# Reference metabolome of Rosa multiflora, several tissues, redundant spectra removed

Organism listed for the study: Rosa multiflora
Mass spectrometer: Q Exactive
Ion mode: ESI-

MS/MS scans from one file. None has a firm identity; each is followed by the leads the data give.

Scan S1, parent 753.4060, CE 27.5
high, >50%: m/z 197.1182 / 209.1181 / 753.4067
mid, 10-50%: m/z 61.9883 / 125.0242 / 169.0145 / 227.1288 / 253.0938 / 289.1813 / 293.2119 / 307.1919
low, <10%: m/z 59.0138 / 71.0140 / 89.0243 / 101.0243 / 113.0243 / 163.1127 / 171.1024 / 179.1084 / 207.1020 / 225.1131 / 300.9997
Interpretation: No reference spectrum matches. Ranked ion formulas (unconfirmed): C39H61O14- 0.76. If C39H61O14-: fragment formulas: 307.1919 C18H27O4-, 293.2119 C18H29O3-, 289.1813 C18H25O3-, 253.0938 C9H17O8-, 227.1288 C12H19O4-, 225.1131 C12H17O4-, 209.1181 C12H17O3-, 197.1182 C11H17O3-, 179.1084 C11H15O2-, 171.1024 C9H15O3-, 169.0145 C7H5O5-, 163.1127 C11H15O-, 125.0242 C6H5O3-, 113.0243 C5H5O3-, 101.0243 C4H5O3-, 89.0243 C3H5O3-, 71.0140 C3H3O2-, 59.0138 C2H3O2-.

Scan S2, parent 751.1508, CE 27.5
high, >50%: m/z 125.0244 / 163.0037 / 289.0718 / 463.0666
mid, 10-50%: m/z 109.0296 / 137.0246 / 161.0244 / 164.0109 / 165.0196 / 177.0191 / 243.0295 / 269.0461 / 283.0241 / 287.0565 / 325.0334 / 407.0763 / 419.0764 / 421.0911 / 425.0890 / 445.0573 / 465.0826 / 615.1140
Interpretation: Tentative composition C36H31O18-. Confidence 0.76.
Peak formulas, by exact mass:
109.0296 C6H5O2-
125.0244 C6H5O3-
137.0246 C7H5O3-
161.0244 C9H5O3-
165.0196 C8H5O4-
177.0191 C9H5O4-
243.0295 C13H7O5-
269.0461 C15H9O5-
287.0565 C15H11O6-
289.0718 C15H13O6-
425.0890 C22H17O9-
445.0573 C24H13O9-
463.0666 C24H15O10-
465.0826 C24H17O10-
615.1140 C32H23O13- (loss of C4H8O5)

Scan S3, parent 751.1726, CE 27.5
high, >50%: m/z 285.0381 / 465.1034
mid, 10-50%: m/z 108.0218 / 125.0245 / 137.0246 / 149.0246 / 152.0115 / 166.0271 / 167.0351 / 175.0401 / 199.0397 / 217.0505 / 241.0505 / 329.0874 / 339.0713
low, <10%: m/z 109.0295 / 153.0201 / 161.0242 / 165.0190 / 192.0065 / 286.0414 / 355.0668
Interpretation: Tentative composition C33H35O20-. Confidence 0.79.
Peak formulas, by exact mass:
108.0218 C6H4O2-•
109.0295 C6H5O2-
125.0245 C6H5O3-
137.0246 C7H5O3-
149.0246 C8H5O3-
152.0115 C7H4O4-•
153.0201 C7H5O4-
161.0242 C9H5O3-
165.0190 C8H5O4-
166.0271 C8H6O4-•
167.0351 C8H7O4-
175.0401 C10H7O3-
199.0397 C12H7O3-
217.0505 C12H9O4-
241.0505 C14H9O4-
329.0874 C14H17O9-
355.0668 C15H15O10-
465.1034 C21H21O12-

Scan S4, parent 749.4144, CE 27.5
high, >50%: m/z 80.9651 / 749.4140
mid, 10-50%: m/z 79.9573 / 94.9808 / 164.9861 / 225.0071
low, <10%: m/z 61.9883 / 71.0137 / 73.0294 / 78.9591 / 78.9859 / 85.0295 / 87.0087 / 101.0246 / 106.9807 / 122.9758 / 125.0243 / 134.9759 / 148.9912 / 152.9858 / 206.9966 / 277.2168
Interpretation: Tentatively the lipid SQDG 28:2;O (C37H66O13S, [M-H]-). Confidence 0.54.
Peak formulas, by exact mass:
71.0137 C3H3O2-
78.9859 CH3O2S-
80.9651 HO3S-
85.0295 C4H5O2-
94.9808 CH3O3S-
101.0246 C4H5O3-
106.9807 C2H3O3S-
122.9758 C2H3O4S-
125.0243 C6H5O3-
134.9759 C3H3O4S-
148.9912 C4H5O4S-
152.9858 C3H5O5S-
164.9861 C4H5O5S-
206.9966 C6H7O6S-
225.0071 C6H9O7S-
277.2168 C18H29O2-
749.4140 C37H65O13S- (precursor)

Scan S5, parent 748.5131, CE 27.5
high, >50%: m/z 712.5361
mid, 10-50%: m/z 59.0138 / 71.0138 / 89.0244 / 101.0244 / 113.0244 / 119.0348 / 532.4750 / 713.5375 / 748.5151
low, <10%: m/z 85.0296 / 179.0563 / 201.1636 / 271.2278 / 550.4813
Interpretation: Tentatively the lipid HexCer 34:2;O3 (C40H75NO9, [M+Cl]-). Confidence 0.53.
Peak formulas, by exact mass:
59.0138 C2H3O2-
71.0138 C3H3O2-
89.0244 C3H5O3-
101.0244 C4H5O3-
113.0244 C5H5O3-
119.0348 C4H7O4-
179.0563 C6H11O6-
532.4750 C34H62NO3-
712.5361 C40H74NO9- (loss of HCl)
748.5151 C40H75ClNO9- (precursor)

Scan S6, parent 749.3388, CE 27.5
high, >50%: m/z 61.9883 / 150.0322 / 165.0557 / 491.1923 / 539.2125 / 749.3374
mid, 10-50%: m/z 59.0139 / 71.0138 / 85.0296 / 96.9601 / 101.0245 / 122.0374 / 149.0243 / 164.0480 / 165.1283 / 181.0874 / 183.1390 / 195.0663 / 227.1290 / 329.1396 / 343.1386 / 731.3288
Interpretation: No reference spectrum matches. No formula scored well. Mass differences fit H2O to 731.3288. Fragments with one fitting formula: 101.0245 C4H5O3-, 85.0296 C4H5O2-, 71.0138 C3H3O2-, 59.0139 C2H3O2-.

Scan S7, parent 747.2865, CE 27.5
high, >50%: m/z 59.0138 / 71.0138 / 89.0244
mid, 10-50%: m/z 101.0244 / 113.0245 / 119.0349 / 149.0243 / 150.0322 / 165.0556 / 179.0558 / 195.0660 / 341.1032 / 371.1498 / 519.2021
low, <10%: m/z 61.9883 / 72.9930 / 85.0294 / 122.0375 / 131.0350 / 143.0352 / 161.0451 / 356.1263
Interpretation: Tentative composition C37H47O16-. Confidence 0.57.
Peak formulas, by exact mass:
59.0138 C2H3O2-
71.0138 C3H3O2-
72.9930 C2HO3-
85.0294 C4H5O2-
89.0244 C3H5O3-
101.0244 C4H5O3-
113.0245 C5H5O3-
119.0349 C4H7O4-
131.0350 C5H7O4-
143.0352 C6H7O4-
149.0243 C8H5O3-
150.0322 C8H6O3-•
161.0451 C6H9O5-
165.0556 C9H9O3-
179.0558 C6H11O6-
195.0660 C10H11O4-
341.1032 C19H17O6-
371.1498 C21H23O6-
519.2021 C30H31O8-

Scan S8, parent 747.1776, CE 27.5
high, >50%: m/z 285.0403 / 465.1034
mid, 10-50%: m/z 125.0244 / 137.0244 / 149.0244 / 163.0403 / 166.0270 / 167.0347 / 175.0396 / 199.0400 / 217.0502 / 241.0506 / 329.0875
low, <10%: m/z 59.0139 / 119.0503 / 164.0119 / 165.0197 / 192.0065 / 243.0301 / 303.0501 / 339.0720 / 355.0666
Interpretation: Tentative composition C34H35O19-. Confidence 0.57.
Peak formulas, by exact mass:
59.0139 C2H3O2-
119.0503 C8H7O-
125.0244 C6H5O3-
137.0244 C7H5O3-
149.0244 C8H5O3-
163.0403 C9H7O3-
165.0197 C8H5O4-
166.0270 C8H6O4-•
167.0347 C8H7O4-
175.0396 C10H7O3-
199.0400 C12H7O3-
217.0502 C12H9O4-
241.0506 C14H9O4-
243.0301 C13H7O5-
285.0403 C15H9O6-
329.0875 C14H17O9-
339.0720 C15H15O9-
355.0666 C15H15O10-
465.1034 C21H21O12-

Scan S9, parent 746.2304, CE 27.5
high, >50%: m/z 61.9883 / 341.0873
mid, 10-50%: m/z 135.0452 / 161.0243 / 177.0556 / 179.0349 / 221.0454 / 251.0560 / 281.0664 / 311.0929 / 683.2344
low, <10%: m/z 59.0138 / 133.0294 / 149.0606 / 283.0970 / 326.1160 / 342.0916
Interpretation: Tentative composition C35H40NO17-. Confidence 0.76.
Peak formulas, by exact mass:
59.0138 C2H3O2-
133.0294 C8H5O2-
135.0452 C8H7O2-
149.0606 C9H9O2-
161.0243 C9H5O3-
177.0556 C10H9O3-
179.0349 C9H7O4-
221.0454 C11H9O5-
251.0560 C12H11O6-
281.0664 C13H13O7-
311.0929 C18H15O5-
341.0873 C15H17O9-

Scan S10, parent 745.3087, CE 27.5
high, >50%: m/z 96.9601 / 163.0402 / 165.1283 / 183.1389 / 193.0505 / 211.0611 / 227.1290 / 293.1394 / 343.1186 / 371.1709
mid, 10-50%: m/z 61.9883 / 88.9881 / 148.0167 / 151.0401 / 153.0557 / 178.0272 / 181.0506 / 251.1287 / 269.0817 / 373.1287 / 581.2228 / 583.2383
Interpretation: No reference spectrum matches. No formula scored well. Fragments with one fitting formula: 165.1283 C11H17O-, 153.0557 C8H9O3-.

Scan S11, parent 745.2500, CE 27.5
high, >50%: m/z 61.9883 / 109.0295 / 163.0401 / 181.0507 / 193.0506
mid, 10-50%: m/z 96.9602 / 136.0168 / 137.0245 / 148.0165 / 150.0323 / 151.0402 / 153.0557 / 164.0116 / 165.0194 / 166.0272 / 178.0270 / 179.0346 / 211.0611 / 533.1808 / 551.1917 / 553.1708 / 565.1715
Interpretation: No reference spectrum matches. Ranked ion formulas (unconfirmed): C40H41O14- 0.87. If C40H41O14-: assigned ions: 565.1715 C30H29O11-, 553.1708 C29H29O11-, 551.1917 C30H31O10-, 533.1808 C30H29O9-, 211.0611 C10H11O5-, 193.0506 C10H9O4-, 181.0507 C9H9O4-, 179.0346 C9H7O4-, 165.0194 C8H5O4-, 163.0401 C9H7O3-, 153.0557 C8H9O3-, 151.0402 C8H7O3-, 137.0245 C7H5O3-, 109.0295 C6H5O2-.

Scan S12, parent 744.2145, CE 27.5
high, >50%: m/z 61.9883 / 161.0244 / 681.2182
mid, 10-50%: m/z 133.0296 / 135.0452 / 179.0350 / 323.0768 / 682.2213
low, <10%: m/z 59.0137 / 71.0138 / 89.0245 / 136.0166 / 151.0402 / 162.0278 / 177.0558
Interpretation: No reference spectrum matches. Ranked ion formulas (unconfirmed): C35H38NO17- 0.88. If C35H38NO17-: main product ions: 323.0768 C15H15O8-, 179.0350 C9H7O4-, 161.0244 C9H5O3-, 151.0402 C8H7O3-, 135.0452 C8H7O2-, 133.0296 C8H5O2-, 89.0245 C3H5O3-, 71.0138 C3H3O2-, 59.0137 C2H3O2-.

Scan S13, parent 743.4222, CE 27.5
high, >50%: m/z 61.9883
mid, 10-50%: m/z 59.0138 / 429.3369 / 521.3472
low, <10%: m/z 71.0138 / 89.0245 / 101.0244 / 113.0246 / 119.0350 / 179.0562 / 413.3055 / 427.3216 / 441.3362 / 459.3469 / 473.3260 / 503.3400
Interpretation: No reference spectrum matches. No formula scored well. Fragments with one fitting formula: 89.0245 C3H5O3-, 71.0138 C3H3O2-, 59.0138 C2H3O2-.

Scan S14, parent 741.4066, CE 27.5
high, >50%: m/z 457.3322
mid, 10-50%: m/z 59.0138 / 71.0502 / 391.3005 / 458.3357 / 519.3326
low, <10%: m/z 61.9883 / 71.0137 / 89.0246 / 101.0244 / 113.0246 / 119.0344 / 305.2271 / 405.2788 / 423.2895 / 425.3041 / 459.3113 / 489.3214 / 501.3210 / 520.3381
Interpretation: [M+CH3COO]- of C36H58O12; probably CC1(C)CCC2(C(=O)OC3OC(CO)C(O)C(O)C3O)CCC3(C)C(=CCC4C5(C)CC(O)C(O)C(CO)(CO)C5CCC43C)C2C1O or a near isomer. Confidence 0.78.
Peak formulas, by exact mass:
59.0138 C2H3O2-
71.0502 C4H7O-
101.0244 C4H5O3-
305.2271 C23H29-
391.3005 C28H39O-
457.3322 C29H45O4-
489.3214 C29H45O6-
519.3326 C30H47O7-

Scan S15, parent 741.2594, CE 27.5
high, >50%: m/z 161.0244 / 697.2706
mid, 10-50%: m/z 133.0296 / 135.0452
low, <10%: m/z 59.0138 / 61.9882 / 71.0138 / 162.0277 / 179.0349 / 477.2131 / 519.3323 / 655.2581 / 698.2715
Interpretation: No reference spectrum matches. Ranked ion formulas (unconfirmed): C29H45N2O20- 0.25. Mass differences fit CO2 to 697.2706. Fragments with one fitting formula: 59.0138 C2H3O2-.
